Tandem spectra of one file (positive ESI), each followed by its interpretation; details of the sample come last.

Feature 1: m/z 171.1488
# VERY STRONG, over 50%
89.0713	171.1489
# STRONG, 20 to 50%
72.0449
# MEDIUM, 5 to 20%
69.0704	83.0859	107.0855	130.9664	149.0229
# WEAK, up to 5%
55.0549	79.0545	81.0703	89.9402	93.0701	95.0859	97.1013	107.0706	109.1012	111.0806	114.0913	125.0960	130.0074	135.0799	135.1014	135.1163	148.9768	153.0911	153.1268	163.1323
[M+H]+ of C9H18N2O; best candidate, uncertain: 3-Cyclohexyl-1,1-dimethylurea, CN(C)C(=O)NC1CCCCC1. Estimated probability 0.54. Elutes at 8.1 min.
Possible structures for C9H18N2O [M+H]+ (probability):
- 3-Cyclohexyl-1,1-dimethylurea, CN(C)C(=O)NC1CCCCC1, p=0.54
- other, p=0.46

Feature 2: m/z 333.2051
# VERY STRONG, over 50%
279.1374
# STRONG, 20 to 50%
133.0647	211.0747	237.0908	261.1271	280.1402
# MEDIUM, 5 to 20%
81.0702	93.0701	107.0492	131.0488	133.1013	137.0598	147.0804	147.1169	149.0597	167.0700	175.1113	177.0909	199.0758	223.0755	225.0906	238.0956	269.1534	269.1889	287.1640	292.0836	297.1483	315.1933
Losses from the precursor: CH2O2 + H2O to 269.1889. Likely formula C20H28O4 ([M+H]+, ion C20H29O4+). Some main peaks are unassigned, so the spectrum may be mixed. Elutes at 8.1 min.

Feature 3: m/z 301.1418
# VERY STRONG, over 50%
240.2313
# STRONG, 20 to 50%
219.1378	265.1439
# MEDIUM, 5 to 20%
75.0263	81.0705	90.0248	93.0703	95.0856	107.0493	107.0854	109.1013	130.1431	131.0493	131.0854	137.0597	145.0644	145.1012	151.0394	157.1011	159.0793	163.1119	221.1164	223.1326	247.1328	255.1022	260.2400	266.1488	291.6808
Ion formula probably C18H21O4+. This scan alone may not settle the call. Elutes at 8.1 min.

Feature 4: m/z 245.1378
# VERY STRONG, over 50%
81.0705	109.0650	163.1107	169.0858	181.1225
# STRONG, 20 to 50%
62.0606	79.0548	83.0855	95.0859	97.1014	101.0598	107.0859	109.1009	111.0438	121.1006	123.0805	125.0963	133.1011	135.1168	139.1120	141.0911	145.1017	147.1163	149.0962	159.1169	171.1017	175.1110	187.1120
Losses from the precursor: CH2O2 + H2O to 181.1225, C6H10O5 to 83.0855. Ion formula probably C12H21O5+. Estimated probability 0.79. Elutes at 8.1 min.

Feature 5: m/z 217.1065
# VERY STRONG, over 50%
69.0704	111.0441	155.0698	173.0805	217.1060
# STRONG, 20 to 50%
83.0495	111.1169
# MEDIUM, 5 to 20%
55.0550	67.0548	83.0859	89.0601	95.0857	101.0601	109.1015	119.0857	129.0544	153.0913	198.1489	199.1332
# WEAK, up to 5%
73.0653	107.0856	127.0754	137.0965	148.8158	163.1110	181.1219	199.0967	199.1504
Fragment formulas: 173.0805 C8H13O4+, 155.0698 C8H11O3+, 69.0704 C5H9+. Likely formula C10H16O5 ([M+H]+, ion C10H17O5+). Estimated probability 0.86. Elutes at 8.1 min.
Possible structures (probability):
- Lactone G (AA-DEG), O=C1CCCCC(=O)OCCOCCO1 as [M+H]+, p=0.30
- bis(2-hydroxyethyl) hexanedioate, O=C(CCCCC(=O)OCCO)OCCO as [M+H-H2O]+, p=0.10
- 6-[2-(2-hydroxyethoxy)ethoxy]-6-oxohexanoic acid, O=C(O)CCCCC(=O)OCCOCCO as [M+H-H2O]+, p=0.03
- other, p=0.57

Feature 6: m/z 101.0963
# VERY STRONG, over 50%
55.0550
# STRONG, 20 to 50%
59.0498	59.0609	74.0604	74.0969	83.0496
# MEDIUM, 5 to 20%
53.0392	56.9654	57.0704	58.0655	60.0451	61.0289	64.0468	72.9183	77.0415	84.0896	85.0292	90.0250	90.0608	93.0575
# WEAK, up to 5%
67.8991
Losses from the precursor: C3H6 to 59.0498, C2H6O to 55.0550. Assigned ions: 59.0498 C3H7O+, 57.0704 C4H9+, 55.0550 C4H7+. Likely formula C6H12O ([M+H]+, ion C6H13O+). Estimated probability 0.73. Elutes at 8.1 min.
Possible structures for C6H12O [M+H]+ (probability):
- Methyl isobutyl ketone, CC(=O)CC(C)C, p=0.46
- other, p=0.54

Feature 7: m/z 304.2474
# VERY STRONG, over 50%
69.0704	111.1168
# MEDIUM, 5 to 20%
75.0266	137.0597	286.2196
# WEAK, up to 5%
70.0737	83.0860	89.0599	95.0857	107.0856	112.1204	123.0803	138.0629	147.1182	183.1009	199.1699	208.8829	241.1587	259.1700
[M+NH4]+ of C16H30O4, probably 2,2,4-Trimethyl-1,3-pentadienol diisobutyrate, CC(C)C(=O)OCC(C)(C)C(OC(=O)C(C)C)C(C)C. Estimated probability 0.86. Elutes at 8.1 min.
Possible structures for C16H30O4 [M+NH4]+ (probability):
- 2,2,4-Trimethyl-1,3-pentadienol diisobutyrate, CC(C)C(=O)OCC(C)(C)C(OC(=O)C(C)C)C(C)C, p=0.86
- other, p=0.14

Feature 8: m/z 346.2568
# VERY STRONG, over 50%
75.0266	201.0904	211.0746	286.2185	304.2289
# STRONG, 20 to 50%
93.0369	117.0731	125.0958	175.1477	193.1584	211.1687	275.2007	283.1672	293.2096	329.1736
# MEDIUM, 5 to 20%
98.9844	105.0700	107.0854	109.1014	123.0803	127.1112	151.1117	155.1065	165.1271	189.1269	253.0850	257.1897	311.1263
Ion formula probably C18H36NO5+. The call may need more than this one scan. Some main peaks are unassigned, so the spectrum may be mixed. Elutes at 8.2 min.

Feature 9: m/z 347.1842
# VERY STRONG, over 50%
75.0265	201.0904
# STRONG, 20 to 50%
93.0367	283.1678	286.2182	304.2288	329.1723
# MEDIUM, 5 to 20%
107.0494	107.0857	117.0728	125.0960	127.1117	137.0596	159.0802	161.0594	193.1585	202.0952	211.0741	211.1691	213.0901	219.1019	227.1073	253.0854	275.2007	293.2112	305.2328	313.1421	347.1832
Losses from the precursor: CH2O2 + H2O to 283.1678. Likely formula C20H26O5 ([M+H]+, ion C20H27O5+). Estimated probability 0.85. Elutes at 8.2 min.

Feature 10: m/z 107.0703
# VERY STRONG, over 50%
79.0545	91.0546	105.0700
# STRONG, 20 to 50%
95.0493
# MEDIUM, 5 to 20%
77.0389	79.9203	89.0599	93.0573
Losses from the precursor: H2O to 89.0599. The ion is C4H11O3+. This scan alone may not settle the call. Elutes at 8.2 min.

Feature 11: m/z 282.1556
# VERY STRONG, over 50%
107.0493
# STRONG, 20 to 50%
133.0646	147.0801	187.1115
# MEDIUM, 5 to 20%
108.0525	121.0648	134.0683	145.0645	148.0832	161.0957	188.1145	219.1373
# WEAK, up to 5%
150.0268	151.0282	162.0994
Unknown. Elutes at 8.2 min.

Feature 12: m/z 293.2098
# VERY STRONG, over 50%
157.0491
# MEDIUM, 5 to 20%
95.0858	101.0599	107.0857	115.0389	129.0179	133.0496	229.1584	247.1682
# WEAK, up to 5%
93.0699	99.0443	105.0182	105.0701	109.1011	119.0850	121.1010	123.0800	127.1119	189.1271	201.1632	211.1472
Losses from the precursor: C2H6O to 247.1682. Ion formula probably C18H29O3+. Another ion of the same compound would help confirm this. Some main peaks are unassigned, so the spectrum may be mixed. Elutes at 8.2 min.

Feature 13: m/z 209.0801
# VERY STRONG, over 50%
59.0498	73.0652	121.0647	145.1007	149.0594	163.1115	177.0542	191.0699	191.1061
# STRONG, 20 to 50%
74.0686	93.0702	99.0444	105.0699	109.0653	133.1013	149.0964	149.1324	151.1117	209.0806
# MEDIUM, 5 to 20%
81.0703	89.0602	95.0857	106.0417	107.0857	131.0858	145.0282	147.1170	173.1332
Losses from the precursor: H2O to 191.0699, CH4O to 177.0542, C2H4O2 to 149.0594. Likely formula C11H12O4 ([M+H]+, ion C11H13O4+). Estimated probability 0.77. Elutes at 8.2 min.

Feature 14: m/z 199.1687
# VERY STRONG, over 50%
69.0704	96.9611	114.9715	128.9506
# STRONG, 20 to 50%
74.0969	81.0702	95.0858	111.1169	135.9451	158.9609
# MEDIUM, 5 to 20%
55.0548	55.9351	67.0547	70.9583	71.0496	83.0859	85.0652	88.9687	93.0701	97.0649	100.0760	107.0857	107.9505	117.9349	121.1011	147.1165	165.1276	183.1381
Likely formula C12H22O2 ([M+H]+, ion C12H23O2+). Some main peaks are unassigned, so the spectrum may be mixed. Elutes at 8.2 min.

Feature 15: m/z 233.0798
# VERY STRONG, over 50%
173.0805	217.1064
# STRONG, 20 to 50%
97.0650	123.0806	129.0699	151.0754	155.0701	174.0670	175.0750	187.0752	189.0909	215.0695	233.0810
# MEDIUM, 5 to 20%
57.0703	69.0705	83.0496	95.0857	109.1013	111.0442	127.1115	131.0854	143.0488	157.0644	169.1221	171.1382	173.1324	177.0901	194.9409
Losses from the precursor: H2O to 215.0695, CO2 to 189.0909, CH2O2 to 187.0752. The ion is C13H13O4+. Estimated probability 0.99. Elutes at 8.2 min.

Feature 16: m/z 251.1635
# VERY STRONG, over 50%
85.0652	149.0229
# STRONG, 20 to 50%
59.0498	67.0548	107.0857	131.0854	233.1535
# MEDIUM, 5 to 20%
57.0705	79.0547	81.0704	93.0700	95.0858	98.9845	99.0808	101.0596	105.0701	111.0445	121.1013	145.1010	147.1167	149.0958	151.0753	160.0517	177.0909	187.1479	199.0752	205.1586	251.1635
Losses from the precursor: H2O to 233.1535, CH2O2 to 205.1586, CH2O2 + H2O to 187.1479. Likely formula C15H22O3 ([M+H]+, ion C15H23O3+). Estimated probability 0.96. Elutes at 8.3 min.

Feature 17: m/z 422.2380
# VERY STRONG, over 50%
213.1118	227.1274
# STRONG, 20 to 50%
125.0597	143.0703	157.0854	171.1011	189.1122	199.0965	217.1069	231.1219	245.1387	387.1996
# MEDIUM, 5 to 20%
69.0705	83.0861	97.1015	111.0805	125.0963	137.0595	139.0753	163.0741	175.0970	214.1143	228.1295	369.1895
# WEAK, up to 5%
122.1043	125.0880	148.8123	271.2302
Ion formula probably C19H36NO9+. Elutes at 8.3 min.

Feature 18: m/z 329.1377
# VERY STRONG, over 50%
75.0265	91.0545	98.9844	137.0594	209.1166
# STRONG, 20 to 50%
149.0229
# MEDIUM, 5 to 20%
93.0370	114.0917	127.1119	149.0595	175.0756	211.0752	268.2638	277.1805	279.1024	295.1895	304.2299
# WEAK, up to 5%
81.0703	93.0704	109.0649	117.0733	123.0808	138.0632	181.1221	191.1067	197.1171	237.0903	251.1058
Assigned ions: 209.1166 C12H17O3+, 137.0594 C8H9O2+. Likely formula C19H20O5 ([M+H]+, ion C19H21O5+). Estimated probability 0.75. Elutes at 8.3 min.

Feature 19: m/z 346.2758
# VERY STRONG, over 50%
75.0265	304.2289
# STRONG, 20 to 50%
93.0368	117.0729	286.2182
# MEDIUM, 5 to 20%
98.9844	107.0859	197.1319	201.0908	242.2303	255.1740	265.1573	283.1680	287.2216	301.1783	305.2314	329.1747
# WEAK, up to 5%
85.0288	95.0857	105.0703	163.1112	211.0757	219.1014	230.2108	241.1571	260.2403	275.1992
Losses from the precursor: C3H6 to 304.2289. Ion formula probably C19H40NO2S+. This scan alone may not settle the call. Estimated probability 0.61. Elutes at 8.3 min.

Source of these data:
Listed for the study as a whole: Bacteria, Fungi
Acquired on: Q Exactive Plus
Preparation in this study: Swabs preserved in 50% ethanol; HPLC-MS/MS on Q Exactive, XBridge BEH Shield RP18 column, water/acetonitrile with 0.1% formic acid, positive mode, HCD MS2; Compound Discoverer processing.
Material: building material coupon swab
Setting: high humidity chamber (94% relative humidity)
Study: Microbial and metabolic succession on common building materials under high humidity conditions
Keywords: metabolomics, built environment
